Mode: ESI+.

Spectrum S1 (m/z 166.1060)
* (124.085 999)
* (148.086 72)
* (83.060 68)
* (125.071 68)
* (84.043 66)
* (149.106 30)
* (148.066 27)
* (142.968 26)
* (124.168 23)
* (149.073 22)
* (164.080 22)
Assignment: Small ions: 83.060 C4H7N2+. No formula scored well. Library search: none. Elutes at 566 s.

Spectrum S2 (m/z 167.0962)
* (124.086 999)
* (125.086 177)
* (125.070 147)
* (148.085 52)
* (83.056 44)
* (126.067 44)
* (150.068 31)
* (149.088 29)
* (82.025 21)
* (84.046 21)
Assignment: Precursor loses C2H2O to 125.086. No formula scored well. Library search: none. Elutes at 569 s.

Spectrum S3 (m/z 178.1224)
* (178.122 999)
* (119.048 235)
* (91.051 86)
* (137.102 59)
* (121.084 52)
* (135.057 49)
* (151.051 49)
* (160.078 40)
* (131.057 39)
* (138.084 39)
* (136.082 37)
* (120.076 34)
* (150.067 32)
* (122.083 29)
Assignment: The ion is C11H16NO+. Elutes at 572 s.

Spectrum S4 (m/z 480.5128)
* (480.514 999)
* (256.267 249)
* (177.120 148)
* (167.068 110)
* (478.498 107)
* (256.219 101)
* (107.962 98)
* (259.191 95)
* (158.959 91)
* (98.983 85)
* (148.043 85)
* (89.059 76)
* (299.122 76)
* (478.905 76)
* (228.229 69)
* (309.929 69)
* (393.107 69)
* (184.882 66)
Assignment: Ion formula probably C32H66NO+. A better scan would help confirm this. Elutes at 574 s.

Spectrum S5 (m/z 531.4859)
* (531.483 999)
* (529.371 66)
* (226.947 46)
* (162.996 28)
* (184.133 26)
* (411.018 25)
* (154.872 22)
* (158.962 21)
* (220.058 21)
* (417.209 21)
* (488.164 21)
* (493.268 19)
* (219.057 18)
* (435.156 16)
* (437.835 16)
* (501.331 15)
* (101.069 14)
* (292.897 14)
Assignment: The ion is C32H64N2NaO2+. Another ion of the same compound would help confirm this. Elutes at 582 s.

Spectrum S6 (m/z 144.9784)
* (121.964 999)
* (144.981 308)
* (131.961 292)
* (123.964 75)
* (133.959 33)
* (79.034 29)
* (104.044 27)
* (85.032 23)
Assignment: Likely inorganic or metal-containing ion. Confidence 0.80. Elutes at 586 s.

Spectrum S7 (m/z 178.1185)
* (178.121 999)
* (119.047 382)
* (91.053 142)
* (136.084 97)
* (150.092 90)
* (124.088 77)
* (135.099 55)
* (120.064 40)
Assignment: Precursor loses 3 H2O to 124.088. Small ions: 120.064 C4H10NO3+. No formula scored well. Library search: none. Elutes at 588 s.

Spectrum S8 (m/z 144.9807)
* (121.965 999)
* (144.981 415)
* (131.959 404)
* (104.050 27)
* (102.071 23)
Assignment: Likely inorganic or metal-containing ion. Confidence 0.80. Elutes at 589 s.

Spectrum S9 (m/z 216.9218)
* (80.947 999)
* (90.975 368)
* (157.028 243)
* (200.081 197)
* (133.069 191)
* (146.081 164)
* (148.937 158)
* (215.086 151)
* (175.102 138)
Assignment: Reads as salt cluster ion (C2H2O4ClNa4+). A better scan would help confirm this. Confidence 0.94. Elutes at 590 s.

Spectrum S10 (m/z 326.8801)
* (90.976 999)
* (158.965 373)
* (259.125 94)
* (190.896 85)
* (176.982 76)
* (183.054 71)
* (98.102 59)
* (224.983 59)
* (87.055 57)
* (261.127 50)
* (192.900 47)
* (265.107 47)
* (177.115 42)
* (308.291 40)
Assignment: Likely inorganic or metal-containing ion. A better scan would help confirm this. Confidence 0.70. Elutes at 592 s.

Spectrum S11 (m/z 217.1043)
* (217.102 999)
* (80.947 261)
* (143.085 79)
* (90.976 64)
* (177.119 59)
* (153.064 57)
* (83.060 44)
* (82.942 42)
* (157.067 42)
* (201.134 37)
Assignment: Likely inorganic or metal-containing ion. A better scan would help confirm this. Confidence 0.76. Elutes at 597 s.

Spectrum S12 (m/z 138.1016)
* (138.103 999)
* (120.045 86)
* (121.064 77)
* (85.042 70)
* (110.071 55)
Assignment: Ion formula probably C7H12N3+. A better scan would help confirm this. Elutes at 598 s.

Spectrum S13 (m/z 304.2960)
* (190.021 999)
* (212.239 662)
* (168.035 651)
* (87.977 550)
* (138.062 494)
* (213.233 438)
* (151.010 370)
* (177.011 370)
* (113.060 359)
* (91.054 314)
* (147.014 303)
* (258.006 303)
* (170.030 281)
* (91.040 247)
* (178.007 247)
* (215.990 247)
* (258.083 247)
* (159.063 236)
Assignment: Precursor loses C3H9NO2 to 213.233. Small ions: 91.054 C7H7+. Often a marker: 91.054 (benzyl or tropylium); isomers are possible. No formula scored well. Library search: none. Elutes at 601 s.

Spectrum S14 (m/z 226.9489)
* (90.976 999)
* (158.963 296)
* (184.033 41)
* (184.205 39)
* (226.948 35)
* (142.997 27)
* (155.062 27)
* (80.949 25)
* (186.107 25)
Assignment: Likely inorganic or metal-containing ion. A better scan would help confirm this. Confidence 0.59. Elutes at 604 s.

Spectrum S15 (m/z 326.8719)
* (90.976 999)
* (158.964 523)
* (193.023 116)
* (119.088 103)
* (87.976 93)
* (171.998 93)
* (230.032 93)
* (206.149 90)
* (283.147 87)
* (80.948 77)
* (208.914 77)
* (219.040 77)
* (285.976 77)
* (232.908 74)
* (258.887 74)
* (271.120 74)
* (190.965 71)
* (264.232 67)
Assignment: Likely inorganic or metal-containing ion. A better scan would help confirm this. Confidence 0.68. Elutes at 609 s.

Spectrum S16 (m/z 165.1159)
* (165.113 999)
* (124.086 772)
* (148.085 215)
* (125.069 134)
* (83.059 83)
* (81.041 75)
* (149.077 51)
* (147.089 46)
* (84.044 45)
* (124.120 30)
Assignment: No formula scored well. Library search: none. Elutes at 613 s.

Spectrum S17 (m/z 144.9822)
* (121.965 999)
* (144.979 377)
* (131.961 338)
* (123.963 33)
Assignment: Likely inorganic or metal-containing ion. Confidence 0.80. Elutes at 613 s.

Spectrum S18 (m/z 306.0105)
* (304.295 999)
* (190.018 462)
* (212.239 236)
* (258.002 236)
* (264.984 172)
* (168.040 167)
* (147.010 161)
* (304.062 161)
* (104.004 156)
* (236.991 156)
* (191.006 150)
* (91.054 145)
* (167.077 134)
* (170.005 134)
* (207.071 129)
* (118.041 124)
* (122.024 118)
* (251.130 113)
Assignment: Small ions: 91.054 C7H7+. No formula scored well. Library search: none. Elutes at 615 s.

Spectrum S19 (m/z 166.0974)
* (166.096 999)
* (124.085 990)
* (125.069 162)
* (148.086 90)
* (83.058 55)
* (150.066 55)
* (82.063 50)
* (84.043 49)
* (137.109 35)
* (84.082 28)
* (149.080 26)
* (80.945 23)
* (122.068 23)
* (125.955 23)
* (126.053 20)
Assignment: Ion formula probably C8H12N3O+. A better scan would help confirm this. Elutes at 616 s.

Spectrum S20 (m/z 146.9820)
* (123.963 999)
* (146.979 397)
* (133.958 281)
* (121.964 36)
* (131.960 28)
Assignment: Likely inorganic or metal-containing ion. Confidence 0.80. Elutes at 620 s.

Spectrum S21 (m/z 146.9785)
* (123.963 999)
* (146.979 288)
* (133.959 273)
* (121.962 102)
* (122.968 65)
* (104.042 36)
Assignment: Likely inorganic or metal-containing ion. Confidence 0.80. Elutes at 622 s.

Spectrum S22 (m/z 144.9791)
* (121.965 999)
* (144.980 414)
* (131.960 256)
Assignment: Likely inorganic or metal-containing ion. Confidence 0.80. Elutes at 623 s.

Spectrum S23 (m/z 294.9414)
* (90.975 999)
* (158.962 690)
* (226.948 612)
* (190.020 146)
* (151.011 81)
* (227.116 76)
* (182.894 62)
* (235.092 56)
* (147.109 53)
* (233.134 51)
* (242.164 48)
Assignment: Likely inorganic or metal-containing ion. Confidence 0.80. Elutes at 625 s.

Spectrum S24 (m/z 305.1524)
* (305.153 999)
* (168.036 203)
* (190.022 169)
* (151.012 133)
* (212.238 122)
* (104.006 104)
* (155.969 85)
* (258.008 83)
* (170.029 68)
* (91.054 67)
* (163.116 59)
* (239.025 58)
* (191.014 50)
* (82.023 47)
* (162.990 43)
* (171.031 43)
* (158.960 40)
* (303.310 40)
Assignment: Ion formula probably C16H22ClN4+. A better scan would help confirm this. Elutes at 625 s.

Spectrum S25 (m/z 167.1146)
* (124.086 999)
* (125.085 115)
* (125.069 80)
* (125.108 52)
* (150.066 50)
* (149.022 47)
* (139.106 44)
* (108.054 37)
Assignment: Small ions: 124.086 C6H10N3+. No formula scored well. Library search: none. Elutes at 625 s.

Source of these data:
Acquired on: maXis
Study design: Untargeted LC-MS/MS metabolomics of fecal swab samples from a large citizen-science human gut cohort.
Sample: run type: blank
Study: AmericanGut3K dataset
MassIVE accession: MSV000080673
